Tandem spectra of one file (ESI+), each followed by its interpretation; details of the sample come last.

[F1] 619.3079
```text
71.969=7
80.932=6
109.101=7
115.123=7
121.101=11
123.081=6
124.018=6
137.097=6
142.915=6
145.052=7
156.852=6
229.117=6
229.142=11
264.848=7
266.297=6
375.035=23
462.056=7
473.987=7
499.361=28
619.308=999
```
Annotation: Low-mass fragments fit 121.101 C9H13+, 115.123 C6H15N2+, 109.101 C8H13+. No formula scored well. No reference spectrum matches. RT 654 s.

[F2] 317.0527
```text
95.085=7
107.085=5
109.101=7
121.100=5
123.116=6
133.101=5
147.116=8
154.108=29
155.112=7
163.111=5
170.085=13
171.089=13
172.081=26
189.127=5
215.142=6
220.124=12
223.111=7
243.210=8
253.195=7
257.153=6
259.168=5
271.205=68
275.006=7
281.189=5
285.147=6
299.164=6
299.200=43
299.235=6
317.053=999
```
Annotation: Precursor loses C3H6 to 275.006. Low-mass fragments fit 109.101 C8H13+, 107.085 C8H11+, 95.085 C7H11+. No formula scored well. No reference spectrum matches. RT 563 s.

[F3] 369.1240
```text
95.085=98 C7H11+
109.101=91 C8H13+
159.101=30
173.117=34
324.325=34
327.077=999 C18H16O4P+ (C3H6 lost)
369.123=211 C21H22O4P+ precursor
```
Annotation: [M+H]+ of C21H21O4P; best candidate, uncertain: 2-Isopropylphenyl diphenyl phosphate, CC(C)c1ccccc1OP(=O)(Oc1ccccc1)Oc1ccccc1. RT 598 s.
Possible structures for C21H21O4P [M+H]+ (probability): 2-Isopropylphenyl diphenyl phosphate, CC(C)c1ccccc1OP(=O)(Oc1ccccc1)Oc1ccccc1 55% | diphenyl (4-propan-2-ylphenyl) phosphate, CC(C)c1ccc(OP(=O)(Oc2ccccc2)Oc2ccccc2)cc1 6% | diphenyl (3-propan-2-ylphenyl) phosphate, CC(C)c1cccc(OP(=O)(Oc2ccccc2)Oc2ccccc2)c1 3% | not listed 36%

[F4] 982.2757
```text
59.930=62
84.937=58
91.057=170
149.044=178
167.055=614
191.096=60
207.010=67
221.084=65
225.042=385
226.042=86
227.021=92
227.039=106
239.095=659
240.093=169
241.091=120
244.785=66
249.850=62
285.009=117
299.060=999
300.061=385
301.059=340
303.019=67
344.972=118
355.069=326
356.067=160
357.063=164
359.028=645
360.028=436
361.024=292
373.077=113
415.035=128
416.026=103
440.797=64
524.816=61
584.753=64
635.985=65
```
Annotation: Likely siloxane background ion. RT 829 s.

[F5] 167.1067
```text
67.953=41
68.931=35
79.054=82 C6H7+ (C4H8O2 lost)
93.069=73 C7H9+ (C3H6O2 lost)
97.064=74 C6H9O+ (C4H6O lost)
107.085=115 C8H11+ (C2H4O2 lost)
111.044=64 C6H7O2+ (C4H8 lost)
111.080=61 C7H11O+ (C3H4O lost)
118.861=40
121.064=221 C8H9O+ (C2H6O lost)
121.100=107 C9H13+ (CH2O2 lost)
125.059=121 C7H9O2+ (C3H6 lost)
125.095=63 C8H13O+ (C2H2O lost)
131.119=36
139.075=248 C8H11O2+ (C2H4 lost)
143.965=35
149.023=65
149.060=156
149.096=162 C10H13O+ (H2O lost)
149.132=40
165.069=73
167.106=999 C10H15O2+ precursor
```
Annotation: Likely formula C10H14O2 ([M+H]+, ion C10H15O2+). RT 959 s.

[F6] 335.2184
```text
71.085=12 C5H11+
81.069=10 C6H9+
85.100=19 C6H13+
89.059=23
95.085=18 C7H11+
109.101=18 C8H13+
111.079=11 C7H11O+
119.085=8 C9H11+
121.100=12 C9H13+
123.079=10 C8H11O+
123.117=14 C9H15+
133.086=14
133.100=10 C10H13+
135.116=10 C10H15+
137.095=11 C9H13O+ (C9H19NaO3 lost)
147.116=10 C11H15+ (C7H17NaO4 lost)
149.132=9 C11H17+ (C7H15NaO4 lost)
151.111=10 C10H15O+ (C8H17NaO3 lost)
161.011=8
161.132=11 C12H17+ (C6H15NaO4 lost)
163.111=9 C11H15O+ (C7H17NaO3 lost)
177.127=8 C12H17O+ (C6H15NaO3 lost)
187.111=17
188.114=12
195.122=12
209.114=23 C10H18NaO3+ (C8H14O lost)
219.136=15
233.152=11 C15H21O2+ (C3H11NaO2 lost)
237.146=24 C12H22NaO3+ (C6H10O lost)
247.168=16 C16H23O2+ (C2H9NaO2 lost)
275.200=22 C18H27O2+ (H5NaO2 lost)
289.212=13 C17H30NaO2+ (CH2O2 lost)
316.197=9
317.208=22 C18H30NaO3+ (H2O lost)
317.245=27
335.219=999 C18H32NaO4+ precursor
```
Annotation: Ion formula probably C18H32NaO4+. This scan alone may not settle the call. RT 549 s.

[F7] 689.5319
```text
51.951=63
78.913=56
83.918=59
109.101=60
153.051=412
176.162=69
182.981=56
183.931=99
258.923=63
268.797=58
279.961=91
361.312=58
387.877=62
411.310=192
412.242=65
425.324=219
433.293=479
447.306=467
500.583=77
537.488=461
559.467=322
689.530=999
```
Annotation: Ion formula C40H74NaO7+; adduct and structure open. RT 835 s.

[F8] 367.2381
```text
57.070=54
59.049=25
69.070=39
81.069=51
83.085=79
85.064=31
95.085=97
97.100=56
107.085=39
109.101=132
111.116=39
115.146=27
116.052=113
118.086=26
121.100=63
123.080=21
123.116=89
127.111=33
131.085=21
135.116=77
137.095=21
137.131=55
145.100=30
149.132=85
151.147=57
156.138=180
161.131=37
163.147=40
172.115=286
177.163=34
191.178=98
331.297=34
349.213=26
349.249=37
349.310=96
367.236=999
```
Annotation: Low-mass fragments fit 163.147 C12H19+, 156.138 C9H18NO+, 149.132 C11H17+, 137.095 C9H13O+, 135.116 C10H15+, 131.085 C10H11+, 127.111 C8H15O+, 123.116 C9H15+, 123.080 C8H11O+, 118.086 C5H12NO2+, 109.101 C8H13+, 107.085 C8H11+, 97.100 C7H13+, 95.085 C7H11+, 85.064 C5H9O+, 83.085 C6H11+, 81.069 C6H9+, 69.070 C5H9+, 59.049 C3H7O+. No formula scored well. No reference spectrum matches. RT 626 s.

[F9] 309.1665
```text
81.069=15 C6H9+
83.086=8 C6H11+
95.085=24 C7H11+
97.101=9 C7H13+
107.085=11 C8H11+
109.101=25 C8H13+
121.063=8
121.100=15 C9H13+ (C6H13NaO5 lost)
123.116=15 C9H15+ (C6H11NaO5 lost)
125.096=10 C8H13O+ (C7H13NaO4 lost)
133.101=9 C10H13+ (C5H13NaO5 lost)
135.116=15 C10H15+ (C5H11NaO5 lost)
137.096=10 C9H13O+ (C6H13NaO4 lost)
139.112=10 C9H15O+ (C6H11NaO4 lost)
147.117=10 C11H15+ (C4H11NaO5 lost)
149.132=11 C11H17+ (C4H9NaO5 lost)
151.112=11 C10H15O+ (C5H11NaO4 lost)
161.096=8 C11H13O+ (C4H13NaO4 lost)
161.133=10 C12H17+ (C3H9NaO5 lost)
163.149=8
165.127=9 C11H17O+ (C4H9NaO4 lost)
211.094=45 C9H16NaO4+ (C6H10O lost)
239.107=8
245.190=8
249.185=8
263.201=8
267.139=10
273.185=15
273.221=10
277.215=19
281.118=8
281.153=9
291.137=9
291.197=42
291.230=32
309.166=999 C15H26NaO5+ precursor
```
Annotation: Ion formula probably C15H26NaO5+. This ion alone may not settle the call. RT 547 s.

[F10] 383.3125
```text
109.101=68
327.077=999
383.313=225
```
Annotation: Ion formula probably C21H44NaO4+. Possibly formed in the source. Much of the strong signal is not assigned to this ion. RT 659 s.

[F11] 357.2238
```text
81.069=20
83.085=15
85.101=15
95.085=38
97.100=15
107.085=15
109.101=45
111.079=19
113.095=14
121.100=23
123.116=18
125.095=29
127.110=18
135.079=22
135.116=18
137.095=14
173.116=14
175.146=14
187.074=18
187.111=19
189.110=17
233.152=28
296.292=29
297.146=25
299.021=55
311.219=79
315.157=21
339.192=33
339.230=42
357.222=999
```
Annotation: Precursor loses CH2O2 to 311.219. Low-mass fragments fit 173.116 C9H17O3+, 137.095 C9H13O+, 113.095 C7H13O+, 109.101 C8H13+, 95.085 C7H11+, 85.101 C6H13+, 83.085 C6H11+, 81.069 C6H9+. No formula scored well. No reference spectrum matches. RT 554 s.

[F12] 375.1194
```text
57.068=7
57.071=21 C4H9+
100.075=37 C5H10NO+
108.078=12 C5H11NNa+
118.086=13 C5H12NO2+
150.125=12 C8H17NNa+
154.029=8 C5H9NNaOS+
155.037=21
156.138=78 C9H18NO+
157.142=5
172.115=8 C9H18NS+
187.009=143
188.017=61 C5H11NNaOS2+ (C9H17NOS lost)
194.115=5
210.092=51 C9H17NNaOS+ (C5H11NOS2 lost)
211.099=12
219.989=5
243.072=170
244.079=36 C9H19NNaOS2+ (C5H9NOS lost)
261.082=7
276.051=15 C9H19NNaOS3+ (C5H9NO lost)
304.083=5
311.176=94 C14H28N2NaO2S+ (S2 lost)
312.178=10
375.120=999 C14H28N2NaO2S3+ precursor
```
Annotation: Ion formula probably C14H28N2NaO2S3+. RT 591 s.

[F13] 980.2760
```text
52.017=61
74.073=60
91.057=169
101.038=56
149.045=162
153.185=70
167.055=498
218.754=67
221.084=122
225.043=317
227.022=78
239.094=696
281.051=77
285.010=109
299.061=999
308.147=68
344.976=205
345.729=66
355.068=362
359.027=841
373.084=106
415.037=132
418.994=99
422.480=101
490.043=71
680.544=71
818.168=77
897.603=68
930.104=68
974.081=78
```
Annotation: Likely siloxane background ion. RT 814 s.

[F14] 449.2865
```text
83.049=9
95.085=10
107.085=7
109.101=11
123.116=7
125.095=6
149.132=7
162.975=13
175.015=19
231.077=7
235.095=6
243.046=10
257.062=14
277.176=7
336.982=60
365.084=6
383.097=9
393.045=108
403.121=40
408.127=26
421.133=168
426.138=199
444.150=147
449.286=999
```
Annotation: Low-mass fragments fit 109.101 C8H13+, 95.085 C7H11+. No formula scored well. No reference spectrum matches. RT 574 s.

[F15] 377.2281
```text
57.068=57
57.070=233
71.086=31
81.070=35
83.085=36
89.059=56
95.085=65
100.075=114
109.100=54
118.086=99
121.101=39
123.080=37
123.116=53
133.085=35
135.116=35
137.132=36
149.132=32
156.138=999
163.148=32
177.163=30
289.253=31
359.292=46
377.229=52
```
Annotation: Low-mass fragments fit 156.138 C9H18NO+, 123.116 C9H15+, 118.086 C5H12NO2+, 100.075 C5H10NO+, 95.085 C7H11+, 89.059 C4H9O2+. No formula scored well. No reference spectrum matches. RT 641 s.

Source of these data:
Source given for the study: environmental samples
Acquired on: LTQ Orbitrap Elite
Preparation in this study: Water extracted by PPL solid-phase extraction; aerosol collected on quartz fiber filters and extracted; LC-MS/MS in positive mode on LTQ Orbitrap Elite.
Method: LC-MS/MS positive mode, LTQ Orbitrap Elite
Material: aerosol
Setting: coastal air
Latitude and longitude as deposited: 32.63 N, 117.14 W
Project: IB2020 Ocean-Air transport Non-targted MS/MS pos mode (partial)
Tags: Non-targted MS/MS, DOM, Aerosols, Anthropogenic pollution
